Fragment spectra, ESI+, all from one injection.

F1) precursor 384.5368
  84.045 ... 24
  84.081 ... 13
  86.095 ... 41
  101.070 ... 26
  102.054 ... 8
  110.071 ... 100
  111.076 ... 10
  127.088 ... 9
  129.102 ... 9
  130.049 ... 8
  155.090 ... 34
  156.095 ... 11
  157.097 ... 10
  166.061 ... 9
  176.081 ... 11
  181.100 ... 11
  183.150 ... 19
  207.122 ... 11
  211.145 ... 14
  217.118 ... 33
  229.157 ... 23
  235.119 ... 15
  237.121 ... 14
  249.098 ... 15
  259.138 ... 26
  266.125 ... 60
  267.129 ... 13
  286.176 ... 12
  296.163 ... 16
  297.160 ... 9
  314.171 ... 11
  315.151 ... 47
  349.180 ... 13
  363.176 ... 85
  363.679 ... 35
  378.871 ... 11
Fragments with one fitting formula: 102.054 C4H8NO2+, 101.070 C4H9N2O+, 86.095 C5H12N+, 84.081 C5H10N+, 84.045 C4H6NO+. Observed at 2.2 min.

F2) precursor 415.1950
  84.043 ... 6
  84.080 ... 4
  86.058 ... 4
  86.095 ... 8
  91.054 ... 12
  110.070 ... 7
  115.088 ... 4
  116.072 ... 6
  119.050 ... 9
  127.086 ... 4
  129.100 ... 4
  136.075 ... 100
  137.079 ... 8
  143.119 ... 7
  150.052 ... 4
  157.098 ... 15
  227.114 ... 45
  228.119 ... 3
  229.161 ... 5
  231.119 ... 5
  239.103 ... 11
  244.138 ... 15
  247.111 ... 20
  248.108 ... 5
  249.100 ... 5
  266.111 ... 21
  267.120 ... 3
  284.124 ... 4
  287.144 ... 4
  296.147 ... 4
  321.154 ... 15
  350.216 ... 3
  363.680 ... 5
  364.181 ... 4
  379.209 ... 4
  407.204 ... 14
Likely formula C21H26N4O5 ([M+H]+, ion C21H27N4O5+). This scan alone may not settle the call. Observed at 2.2 min.
Annotated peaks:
84.080 C5H10N+
91.054 C7H7+
110.070 C5H8N3+
136.075 C8H10NO+
227.114 C9H15N4O3+
239.103 C11H15N2O4+
247.111 C18H15O+
248.108 C17H14NO+
249.100 C16H13N2O+
266.111 C12H16N3O4+
321.154 C15H21N4O4+

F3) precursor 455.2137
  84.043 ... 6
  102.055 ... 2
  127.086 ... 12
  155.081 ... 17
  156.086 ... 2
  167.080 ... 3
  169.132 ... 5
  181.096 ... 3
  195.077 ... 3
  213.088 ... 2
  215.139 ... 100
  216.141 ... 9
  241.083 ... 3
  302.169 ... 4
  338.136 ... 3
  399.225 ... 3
Tentative composition C20H31N4O8+. Observed at 2.2 min.
Annotated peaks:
127.086 C6H11N2O+
155.081 C7H11N2O2+
169.132 C9H17N2O+
215.139 C10H19N2O3+
302.169 C13H24N3O5+

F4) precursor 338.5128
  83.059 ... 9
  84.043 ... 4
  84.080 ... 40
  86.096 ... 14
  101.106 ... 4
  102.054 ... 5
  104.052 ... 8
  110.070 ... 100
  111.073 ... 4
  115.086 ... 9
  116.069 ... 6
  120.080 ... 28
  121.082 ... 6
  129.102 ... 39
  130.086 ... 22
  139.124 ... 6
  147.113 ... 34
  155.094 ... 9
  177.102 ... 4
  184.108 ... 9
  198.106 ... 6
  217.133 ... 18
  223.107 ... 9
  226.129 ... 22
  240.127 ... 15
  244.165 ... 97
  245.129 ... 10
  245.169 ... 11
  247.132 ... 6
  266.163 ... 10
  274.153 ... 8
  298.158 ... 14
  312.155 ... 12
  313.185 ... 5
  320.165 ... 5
Fragments with one fitting formula: 116.069 C5H10NO2+, 115.086 C5H11N2O+, 86.096 C5H12N+, 84.080 C5H10N+. Observed at 2.2 min.

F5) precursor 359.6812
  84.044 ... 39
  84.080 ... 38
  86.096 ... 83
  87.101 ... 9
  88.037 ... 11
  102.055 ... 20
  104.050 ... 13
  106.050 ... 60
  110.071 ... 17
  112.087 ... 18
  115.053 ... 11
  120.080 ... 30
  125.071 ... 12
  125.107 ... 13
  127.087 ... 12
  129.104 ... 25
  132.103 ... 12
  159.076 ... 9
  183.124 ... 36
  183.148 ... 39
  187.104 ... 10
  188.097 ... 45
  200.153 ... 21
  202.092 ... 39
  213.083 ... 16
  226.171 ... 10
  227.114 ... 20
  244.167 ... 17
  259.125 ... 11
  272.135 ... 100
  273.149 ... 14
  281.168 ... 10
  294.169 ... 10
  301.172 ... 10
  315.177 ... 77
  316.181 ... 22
Fragments with one fitting formula: 127.087 C6H11N2O+, 125.107 C7H13N2+, 106.050 C3H8NO3+, 102.055 C4H8NO2+, 86.096 C5H12N+, 84.080 C5H10N+, 84.044 C4H6NO+. Observed at 2.2 min.

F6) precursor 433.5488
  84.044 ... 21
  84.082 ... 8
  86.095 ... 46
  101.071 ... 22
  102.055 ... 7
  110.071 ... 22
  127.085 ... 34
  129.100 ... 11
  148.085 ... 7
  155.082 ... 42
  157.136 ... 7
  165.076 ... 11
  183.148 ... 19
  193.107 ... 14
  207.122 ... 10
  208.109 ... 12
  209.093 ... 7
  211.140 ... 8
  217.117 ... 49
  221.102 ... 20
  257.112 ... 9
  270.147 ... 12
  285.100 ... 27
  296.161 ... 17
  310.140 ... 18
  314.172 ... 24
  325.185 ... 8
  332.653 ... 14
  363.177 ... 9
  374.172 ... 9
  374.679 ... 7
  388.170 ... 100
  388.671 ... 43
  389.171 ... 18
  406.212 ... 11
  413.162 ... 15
Fragments with one fitting formula: 102.055 C4H8NO2+, 101.071 C4H9N2O+, 86.095 C5H12N+, 84.082 C5H10N+. Observed at 2.2 min.

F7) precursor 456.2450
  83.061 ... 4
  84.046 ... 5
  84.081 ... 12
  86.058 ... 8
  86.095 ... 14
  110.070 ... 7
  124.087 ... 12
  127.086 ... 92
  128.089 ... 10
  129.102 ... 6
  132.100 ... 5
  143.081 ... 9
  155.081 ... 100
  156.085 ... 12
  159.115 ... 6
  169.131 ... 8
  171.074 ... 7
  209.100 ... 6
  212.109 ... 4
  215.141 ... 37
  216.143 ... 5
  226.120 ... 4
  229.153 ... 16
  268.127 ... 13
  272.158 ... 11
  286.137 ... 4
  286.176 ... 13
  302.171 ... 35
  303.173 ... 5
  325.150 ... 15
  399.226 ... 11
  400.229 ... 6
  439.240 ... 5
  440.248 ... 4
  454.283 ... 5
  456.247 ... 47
Likely formula C20H33N5O7 ([M+H]+, ion C20H34N5O7+). Observed at 2.2 min.
Annotated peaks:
84.081 C5H10N+
86.095 C5H12N+
110.070 C5H8N3+
124.087 C6H10N3+
127.086 C6H11N2O+
143.081 C6H11N2O2+
155.081 C7H11N2O2+
159.115 C12H15+
229.153 C11H21N2O3+
268.127 C12H18N3O4+
286.176 C13H24N3O4+
302.171 C13H24N3O5+
325.150 C14H21N4O5+
456.247 C20H34N5O7+ (precursor)

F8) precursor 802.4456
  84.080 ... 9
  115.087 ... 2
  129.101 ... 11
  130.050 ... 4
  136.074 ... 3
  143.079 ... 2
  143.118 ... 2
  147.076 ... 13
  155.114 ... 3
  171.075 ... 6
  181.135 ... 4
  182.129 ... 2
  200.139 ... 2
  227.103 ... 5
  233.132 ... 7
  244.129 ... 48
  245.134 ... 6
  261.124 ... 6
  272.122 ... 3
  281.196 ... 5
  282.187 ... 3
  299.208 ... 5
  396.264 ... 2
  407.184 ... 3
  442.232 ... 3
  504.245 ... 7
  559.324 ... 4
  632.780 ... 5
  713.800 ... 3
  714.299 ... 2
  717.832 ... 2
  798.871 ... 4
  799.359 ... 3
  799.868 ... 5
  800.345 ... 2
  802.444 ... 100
Tentatively CC(NC(=O)C(N)CCCCN)C(=O)NC(C(=O)N1CCCC1C(=O)NC(Cc1ccc(O)cc1)C(=O)N1CCCC1C(=O)NC(CCC(N)=O)C(=O)O)C(C)C or a related isomer (C38H59N9O10, [M+H]+). Observed at 2.2 min.
Annotated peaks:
84.080 C5H10N+
115.087 C5H11N2O+
130.050 C5H8NO3+
143.118 C7H15N2O+
147.076 C5H11N2O3+
182.129 C9H16N3O+
200.139 C9H18N3O2+
233.132 C18H17+
261.124 C14H17N2O3+
282.187 C8H24N7O4+
802.444 C38H60N9O10+ (precursor)
Candidates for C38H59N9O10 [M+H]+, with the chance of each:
CC(NC(=O)C(N)CCCCN)C(=O)NC(C(=O)N1CCCC1C(=O)NC(Cc1ccc(O)cc1)C(=O)N1CCCC1C(=O)NC(CCC(N)=O)C(=O)O)C(C)C 0.52
not listed 0.48

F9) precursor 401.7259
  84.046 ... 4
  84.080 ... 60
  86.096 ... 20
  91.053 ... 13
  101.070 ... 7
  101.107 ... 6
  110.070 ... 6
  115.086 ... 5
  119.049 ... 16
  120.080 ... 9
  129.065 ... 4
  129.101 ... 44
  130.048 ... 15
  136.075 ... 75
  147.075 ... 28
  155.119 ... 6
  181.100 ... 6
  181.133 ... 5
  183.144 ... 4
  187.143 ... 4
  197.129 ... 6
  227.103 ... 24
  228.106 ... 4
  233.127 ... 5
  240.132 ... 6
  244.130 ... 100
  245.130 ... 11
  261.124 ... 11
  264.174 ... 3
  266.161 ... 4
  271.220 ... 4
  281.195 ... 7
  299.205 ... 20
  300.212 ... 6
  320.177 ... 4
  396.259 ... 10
Fragments with one fitting formula: 147.075 C5H11N2O3+, 101.107 C5H13N2+, 101.070 C4H9N2O+, 86.096 C5H12N+, 84.080 C5H10N+. Observed at 2.2 min.

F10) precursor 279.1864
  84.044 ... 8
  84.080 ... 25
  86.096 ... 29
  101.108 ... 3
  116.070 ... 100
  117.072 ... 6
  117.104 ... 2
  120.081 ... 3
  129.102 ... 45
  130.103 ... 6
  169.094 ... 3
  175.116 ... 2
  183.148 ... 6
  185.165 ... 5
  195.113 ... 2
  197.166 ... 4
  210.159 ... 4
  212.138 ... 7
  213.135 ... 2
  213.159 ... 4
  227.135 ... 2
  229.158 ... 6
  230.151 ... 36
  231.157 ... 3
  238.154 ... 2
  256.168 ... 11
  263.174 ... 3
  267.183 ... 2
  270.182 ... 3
Tentative composition C19H23N2+. This scan alone may not settle the call. Some main peaks are unassigned, so the spectrum may be mixed. Observed at 2.2 min.

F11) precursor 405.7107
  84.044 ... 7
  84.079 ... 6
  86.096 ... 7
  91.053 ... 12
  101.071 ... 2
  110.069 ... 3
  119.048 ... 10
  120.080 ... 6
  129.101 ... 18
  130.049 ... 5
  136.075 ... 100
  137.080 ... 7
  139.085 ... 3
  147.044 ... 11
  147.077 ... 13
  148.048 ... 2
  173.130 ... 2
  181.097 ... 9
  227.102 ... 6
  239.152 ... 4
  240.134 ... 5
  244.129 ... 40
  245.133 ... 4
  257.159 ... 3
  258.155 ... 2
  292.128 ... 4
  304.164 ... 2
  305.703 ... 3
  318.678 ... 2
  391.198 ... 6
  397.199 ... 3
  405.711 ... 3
Fragments with one fitting formula: 130.049 C5H8NO3+, 86.096 C5H12N+. Observed at 2.2 min.

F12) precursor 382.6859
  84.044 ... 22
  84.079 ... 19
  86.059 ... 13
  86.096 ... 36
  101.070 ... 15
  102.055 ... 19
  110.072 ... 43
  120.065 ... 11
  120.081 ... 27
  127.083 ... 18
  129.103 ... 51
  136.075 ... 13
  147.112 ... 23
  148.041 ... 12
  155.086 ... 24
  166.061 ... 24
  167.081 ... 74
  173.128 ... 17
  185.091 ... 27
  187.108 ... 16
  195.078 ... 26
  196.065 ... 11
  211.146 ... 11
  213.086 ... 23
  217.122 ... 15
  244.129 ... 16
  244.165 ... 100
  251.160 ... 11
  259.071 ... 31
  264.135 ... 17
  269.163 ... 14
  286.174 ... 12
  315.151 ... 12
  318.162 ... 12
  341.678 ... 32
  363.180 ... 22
Fragments with one fitting formula: 147.112 C6H15N2O2+, 120.065 C4H10NO3+, 102.055 C4H8NO2+, 101.070 C4H9N2O+, 86.096 C5H12N+, 86.059 C4H8NO+, 84.079 C5H10N+, 84.044 C4H6NO+. Observed at 2.2 min.

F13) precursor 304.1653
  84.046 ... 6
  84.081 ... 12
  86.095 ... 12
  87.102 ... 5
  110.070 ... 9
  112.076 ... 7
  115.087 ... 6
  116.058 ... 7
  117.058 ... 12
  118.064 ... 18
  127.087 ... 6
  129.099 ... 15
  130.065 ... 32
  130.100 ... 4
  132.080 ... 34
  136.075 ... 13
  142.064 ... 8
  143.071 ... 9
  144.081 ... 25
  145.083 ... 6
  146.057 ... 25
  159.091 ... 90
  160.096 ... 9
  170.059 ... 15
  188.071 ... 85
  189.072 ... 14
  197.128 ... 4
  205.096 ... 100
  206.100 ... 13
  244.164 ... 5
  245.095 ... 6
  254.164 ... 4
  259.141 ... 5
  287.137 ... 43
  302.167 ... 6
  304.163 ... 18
Tentatively tryptophylvaline, CC(C)C(NC(=O)C(N)Cc1c[nH]c2ccccc12)C(=O)O or a related isomer (C16H21N3O3, [M+H]+). Observed at 2.2 min.
Annotated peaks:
84.081 C5H10N+
86.095 C5H12N+
110.070 C5H8N3+
112.076 C6H10NO+
115.087 C5H11N2O+
117.058 C8H7N+•
118.064 C8H8N+
127.087 C6H11N2O+
130.065 C9H8N+
132.080 C9H10N+
136.075 C8H10NO+
142.064 C10H8N+
143.071 C7H11O3+
144.081 C10H10N+
159.091 C10H11N2+
170.059 C11H8NO+
188.071 C11H10NO2+
197.128 C10H17N2O2+
205.096 C11H13N2O2+
287.137 C16H19N2O3+
304.163 C16H22N3O3+ (precursor)
Candidates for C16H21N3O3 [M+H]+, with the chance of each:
tryptophylvaline, CC(C)C(NC(=O)C(N)Cc1c[nH]c2ccccc12)C(=O)O 0.55
Val-trp, CC(C)C(N)C(=O)NC(Cc1c[nH]c2ccccc12)C(=O)O 0.11
not listed 0.34

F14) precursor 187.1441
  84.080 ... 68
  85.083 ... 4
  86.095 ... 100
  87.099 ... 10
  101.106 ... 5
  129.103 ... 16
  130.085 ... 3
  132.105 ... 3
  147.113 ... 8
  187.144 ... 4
Likely formula C9H18N2O2 ([M+H]+, ion C9H19N2O2+). Class: Carboxylic acids and derivatives. Observed at 2.2 min.
Annotated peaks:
84.080 C5H10N+
86.095 C5H12N+
147.113 C6H15N2O2+
187.144 C9H19N2O2+ (precursor)

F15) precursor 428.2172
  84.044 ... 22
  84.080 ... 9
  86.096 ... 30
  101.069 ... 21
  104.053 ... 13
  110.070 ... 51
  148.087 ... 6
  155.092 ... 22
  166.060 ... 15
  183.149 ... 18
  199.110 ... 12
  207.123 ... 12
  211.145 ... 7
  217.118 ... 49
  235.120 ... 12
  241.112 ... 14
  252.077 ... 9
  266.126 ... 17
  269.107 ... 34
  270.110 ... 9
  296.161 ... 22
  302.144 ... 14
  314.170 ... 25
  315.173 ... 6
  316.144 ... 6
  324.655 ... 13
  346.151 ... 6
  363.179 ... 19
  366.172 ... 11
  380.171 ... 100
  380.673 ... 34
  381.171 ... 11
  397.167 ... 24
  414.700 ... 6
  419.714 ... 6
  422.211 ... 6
Fragments with one fitting formula: 86.096 C5H12N+, 84.080 C5H10N+. Observed at 2.2 min.

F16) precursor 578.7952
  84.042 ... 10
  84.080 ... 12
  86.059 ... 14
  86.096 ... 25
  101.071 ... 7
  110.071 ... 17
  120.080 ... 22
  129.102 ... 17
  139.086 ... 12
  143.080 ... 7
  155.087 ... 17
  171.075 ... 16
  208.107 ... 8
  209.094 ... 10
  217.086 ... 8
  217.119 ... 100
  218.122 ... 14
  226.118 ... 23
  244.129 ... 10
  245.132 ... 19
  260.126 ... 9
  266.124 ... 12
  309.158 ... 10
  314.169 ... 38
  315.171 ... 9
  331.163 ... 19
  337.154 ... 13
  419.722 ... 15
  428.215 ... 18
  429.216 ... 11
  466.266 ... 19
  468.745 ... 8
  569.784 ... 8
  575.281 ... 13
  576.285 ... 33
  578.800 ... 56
Fragments with one fitting formula: 101.071 C4H9N2O+, 86.096 C5H12N+, 86.059 C4H8NO+, 84.080 C5H10N+. Observed at 2.3 min.

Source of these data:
Species named by the depositors: Homo sapiens
MS platform: maXis
Preparation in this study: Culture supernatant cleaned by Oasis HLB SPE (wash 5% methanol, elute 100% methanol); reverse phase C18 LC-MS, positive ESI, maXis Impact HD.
This injection: setting: aerobic; extract: SPE, 100% methanol elution; medium: brain heart infusion broth; material: culture supernatant; method: C18 reverse phase, positive ESI, maXis Impact HD
Study: HMP cultures full set
Tags: bacteria, cultures, gut
MassIVE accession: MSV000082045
